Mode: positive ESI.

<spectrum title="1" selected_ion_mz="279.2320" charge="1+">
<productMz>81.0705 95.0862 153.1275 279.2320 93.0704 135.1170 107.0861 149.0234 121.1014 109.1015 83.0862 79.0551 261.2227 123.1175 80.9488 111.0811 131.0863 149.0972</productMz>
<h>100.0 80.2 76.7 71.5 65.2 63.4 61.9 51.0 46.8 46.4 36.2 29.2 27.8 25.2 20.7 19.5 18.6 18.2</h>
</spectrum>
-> Composition C18H31O2+; not identified further. Likely class: Fatty Acyls. Eluted at 6.9 min.
Peak formulas, by exact mass: m/z 279.2320 precursor | m/z 261.2227 C18H29O+ (loss of H2O) | m/z 153.1275 C10H17O+ | m/z 149.0972 C10H13O+ | m/z 135.1170 C10H15+ | m/z 131.0863 C10H11+ | m/z 123.1175 C9H15+ | m/z 121.1014 C9H13+ | m/z 111.0811 C7H11O+ | m/z 109.1015 C8H13+ | m/z 107.0861 C8H11+ | m/z 95.0862 C7H11+ | m/z 93.0704 C7H9+ | m/z 83.0862 C6H11+ | m/z 81.0705 C6H9+ | m/z 79.0551 C6H7+

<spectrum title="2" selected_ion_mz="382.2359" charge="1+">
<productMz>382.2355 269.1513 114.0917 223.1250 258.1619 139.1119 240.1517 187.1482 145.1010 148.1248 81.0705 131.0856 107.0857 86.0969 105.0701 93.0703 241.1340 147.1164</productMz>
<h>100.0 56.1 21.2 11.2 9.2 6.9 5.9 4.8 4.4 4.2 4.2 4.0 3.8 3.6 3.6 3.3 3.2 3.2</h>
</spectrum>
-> Composition C22H33NNaO3+; not identified further. This ion alone may not settle the call. Eluted at 7.0 min.

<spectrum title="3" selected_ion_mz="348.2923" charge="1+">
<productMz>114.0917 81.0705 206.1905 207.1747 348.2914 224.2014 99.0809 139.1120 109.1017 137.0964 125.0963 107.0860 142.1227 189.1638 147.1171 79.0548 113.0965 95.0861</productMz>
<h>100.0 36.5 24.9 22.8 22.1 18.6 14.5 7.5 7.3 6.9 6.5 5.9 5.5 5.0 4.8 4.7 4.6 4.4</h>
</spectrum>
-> Small ions: 139.1120 C9H15O+, 137.0964 C9H13O+, 125.0963 C8H13O+, 114.0917 C6H12NO+, 109.1017 C8H13+, 107.0860 C8H11+, 99.0809 C6H11O+, 81.0705 C6H9+. No formula scored well. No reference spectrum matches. Eluted at 6.9 min.

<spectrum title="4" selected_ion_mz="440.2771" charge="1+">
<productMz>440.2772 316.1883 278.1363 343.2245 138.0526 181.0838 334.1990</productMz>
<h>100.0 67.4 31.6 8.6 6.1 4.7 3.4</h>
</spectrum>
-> Composition C25H39NNaO4+; not identified further. This ion alone may not settle the call. Eluted at 6.9 min.

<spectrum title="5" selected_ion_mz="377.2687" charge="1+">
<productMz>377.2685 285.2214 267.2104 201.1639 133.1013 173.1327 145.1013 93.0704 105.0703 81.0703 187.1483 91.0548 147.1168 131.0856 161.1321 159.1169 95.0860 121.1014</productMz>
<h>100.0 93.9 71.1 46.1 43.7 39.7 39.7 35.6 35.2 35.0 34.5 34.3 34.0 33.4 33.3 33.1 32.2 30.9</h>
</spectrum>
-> Composition C23H37O4+; not identified further. Eluted at 6.9 min.
Peak formulas, by exact mass: m/z 377.2685 precursor | m/z 201.1639 C15H21+ | m/z 187.1483 C14H19+ | m/z 173.1327 C13H17+ | m/z 159.1169 C12H15+ | m/z 147.1168 C11H15+ | m/z 145.1013 C11H13+ | m/z 133.1013 C10H13+ | m/z 131.0856 C10H11+ | m/z 121.1014 C9H13+ | m/z 105.0703 C8H9+ | m/z 95.0860 C7H11+ | m/z 93.0704 C7H9+ | m/z 91.0548 C7H7+ | m/z 81.0703 C6H9+

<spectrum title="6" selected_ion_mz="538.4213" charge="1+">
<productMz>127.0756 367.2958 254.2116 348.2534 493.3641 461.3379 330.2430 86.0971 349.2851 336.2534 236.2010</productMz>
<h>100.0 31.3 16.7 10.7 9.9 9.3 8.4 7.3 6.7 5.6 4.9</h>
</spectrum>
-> Small ions: 127.0756 C7H11O2+, 86.0971 C5H12N+. No formula scored well. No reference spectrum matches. Eluted at 7.0 min.

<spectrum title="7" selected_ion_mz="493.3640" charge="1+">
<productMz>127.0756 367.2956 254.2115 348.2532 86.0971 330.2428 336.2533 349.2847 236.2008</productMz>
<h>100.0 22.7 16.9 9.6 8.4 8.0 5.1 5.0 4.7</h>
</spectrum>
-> Ion C28H49N2O5+, likely [M+H]+ of C28H48N2O5; structure open. Likely class: Carboxylic acids and derivatives. Eluted at 7.0 min.
Peak formulas, by exact mass: m/z 127.0756 C7H11O2+ | m/z 86.0971 C5H12N+

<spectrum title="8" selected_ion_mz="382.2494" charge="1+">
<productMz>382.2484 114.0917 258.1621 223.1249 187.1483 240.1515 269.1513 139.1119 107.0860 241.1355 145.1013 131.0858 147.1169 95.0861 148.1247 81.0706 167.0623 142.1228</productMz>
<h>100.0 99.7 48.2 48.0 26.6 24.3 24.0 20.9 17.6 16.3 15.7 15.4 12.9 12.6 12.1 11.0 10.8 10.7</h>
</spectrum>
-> Small ions: 145.1013 C11H13+, 142.1228 C8H16NO+, 139.1119 C9H15O+, 131.0858 C10H11+, 114.0917 C6H12NO+, 107.0860 C8H11+, 95.0861 C7H11+, 81.0706 C6H9+. No formula scored well. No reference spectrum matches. Eluted at 7.0 min.

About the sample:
Organism or sample type: Stachytarpheta cayennensis
Acquired on: Q Exactive
Material: plant
Extract: methanol-water (4:1)
Method: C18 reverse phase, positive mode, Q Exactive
Latitude and longitude as deposited: 21.64 N, 158.07 W
Dataset: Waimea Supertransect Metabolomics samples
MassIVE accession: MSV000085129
